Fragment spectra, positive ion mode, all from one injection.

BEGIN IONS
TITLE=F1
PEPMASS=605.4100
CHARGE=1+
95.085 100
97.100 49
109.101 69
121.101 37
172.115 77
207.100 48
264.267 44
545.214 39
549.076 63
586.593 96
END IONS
Fragments with one fitting formula: 121.101 C9H13+, 109.101 C8H13+, 97.100 C7H13+, 95.085 C7H11+. RT 5.5 min.

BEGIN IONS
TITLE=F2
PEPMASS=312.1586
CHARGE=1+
112.076 33 C6H10NO+ (*C(=O)N1CCCCC1)
131.049 2
141.070 3
161.060 5 C10H9O2+
164.107 4 C10H14NO+ (*C=CC=CC(=O)N1CCCCC1)
169.065 15 C12H9O+
197.060 10 C13H9O2+
199.075 14 C13H11O2+ (*C=CC=CC=Cc1ccc2c(c1)OCO2)
227.070 100 C14H11O3+ (*C(=O)C=CC=CC=Cc1ccc2c(c1)OCO2)
312.159 33 C19H22NO3+ precursor
END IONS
[M+H]+ of C19H21NO3, probably Piperettine, O=C(C=CC=CC=Cc1ccc2c(c1)OCO2)N1CCCCC1. Confidence 0.71. RT 4.3 min.
Chance of each structure for C19H21NO3 [M+H]+: Piperettine, O=C(C=CC=CC=Cc1ccc2c(c1)OCO2)N1CCCCC1 71%; something else 29%

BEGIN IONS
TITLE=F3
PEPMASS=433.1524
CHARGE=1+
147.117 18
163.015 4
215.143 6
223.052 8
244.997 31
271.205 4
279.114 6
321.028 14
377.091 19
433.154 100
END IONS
Precursor loses C4H8 to 377.091. Fragments with one fitting formula: 147.117 C11H15+. Candidate ion formulas, none certain: C19H31O7P2+ (96% of fragment height). RT 7.6 min.

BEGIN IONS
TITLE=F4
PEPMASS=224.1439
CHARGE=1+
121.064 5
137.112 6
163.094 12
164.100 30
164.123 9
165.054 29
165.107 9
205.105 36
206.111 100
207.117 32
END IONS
Precursor loses NH3 to 207.117. RT 2.9 min.

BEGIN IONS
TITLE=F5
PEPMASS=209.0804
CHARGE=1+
100.112 24
120.982 7
135.117 6
138.992 6
139.123 28
149.023 100 C8H5O3+ loss of C3H8O
149.060 12 C9H9O2+ loss of C2H4O2
182.190 25
191.109 6
209.082 12 C11H13O4+ precursor
END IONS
Best ion formula, uncertain: C11H13O4+. Confidence 0.53. RT 3.9 min.

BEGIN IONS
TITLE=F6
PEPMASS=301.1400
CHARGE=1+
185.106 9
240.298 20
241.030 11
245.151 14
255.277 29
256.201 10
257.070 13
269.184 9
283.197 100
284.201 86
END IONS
Best ion formula, uncertain: C16H22NaO4+. This scan alone may not settle the call. RT 3.4 min.

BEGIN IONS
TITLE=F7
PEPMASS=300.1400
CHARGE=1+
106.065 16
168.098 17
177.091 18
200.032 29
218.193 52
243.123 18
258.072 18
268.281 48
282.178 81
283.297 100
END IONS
Precursor loses C5H8O4 to 168.098. Fragments with one fitting formula: 106.065 C7H8N+. RT 4.9 min.

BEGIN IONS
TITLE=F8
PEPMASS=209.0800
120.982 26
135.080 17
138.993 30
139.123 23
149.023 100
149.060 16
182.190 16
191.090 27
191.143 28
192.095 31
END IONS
Best ion formula, uncertain: C11H13O4+. RT 3.1 min.

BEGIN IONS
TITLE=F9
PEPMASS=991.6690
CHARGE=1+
478.370 13
496.341 100
510.373 7 C36H48NO+
679.440 10
END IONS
A weak lead: LPC 16:0, C24H50NO7P, [2M+H]+. Another ion of the same compound would help confirm this. Confidence 0.58. RT 7.3 min.

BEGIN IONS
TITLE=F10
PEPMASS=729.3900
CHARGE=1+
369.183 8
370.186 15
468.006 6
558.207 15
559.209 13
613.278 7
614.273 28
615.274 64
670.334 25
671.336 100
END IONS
Candidate ion formulas, none certain: C37H58N2NaO11+ (51% of fragment height). RT 8.1 min.

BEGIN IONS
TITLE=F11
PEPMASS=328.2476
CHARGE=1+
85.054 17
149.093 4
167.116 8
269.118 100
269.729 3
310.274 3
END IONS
Best ion formula, uncertain: C18H34NO4+. This scan alone may not settle the call. Much of the strong signal is not assigned to this ion. RT 3.3 min.

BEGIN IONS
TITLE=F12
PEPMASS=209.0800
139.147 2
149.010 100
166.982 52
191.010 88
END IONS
Reads as calcium adduct ion (CaC5H17N2O4+). This scan alone may not settle the call. Confidence 0.73. RT 5.1 min.

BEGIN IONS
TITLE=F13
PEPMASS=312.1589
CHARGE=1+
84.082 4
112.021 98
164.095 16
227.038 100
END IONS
Ion formula C19H22NO3+; adduct and structure open. This scan alone may not settle the call. Much of the strong signal is not assigned to this ion. RT 4.7 min.

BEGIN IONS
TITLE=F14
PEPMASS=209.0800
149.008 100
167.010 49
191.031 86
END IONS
Best ion formula, uncertain: C11H13O4+. This scan alone may not settle the call. Much of the strong signal is not assigned to this ion. RT 6.3 min.

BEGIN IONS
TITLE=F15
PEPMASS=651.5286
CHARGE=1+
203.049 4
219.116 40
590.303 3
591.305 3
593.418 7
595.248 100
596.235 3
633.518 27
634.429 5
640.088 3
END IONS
Best ion formula, uncertain: C38H71N2O6+. Much of the strong signal is not assigned to this ion. RT 7.0 min.

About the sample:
Sample origin: Homo sapiens
MS platform: LTQ Velos ETD
Method: LC-MS/MS lipidomics, positive mode
Material: blood plasma
Clinical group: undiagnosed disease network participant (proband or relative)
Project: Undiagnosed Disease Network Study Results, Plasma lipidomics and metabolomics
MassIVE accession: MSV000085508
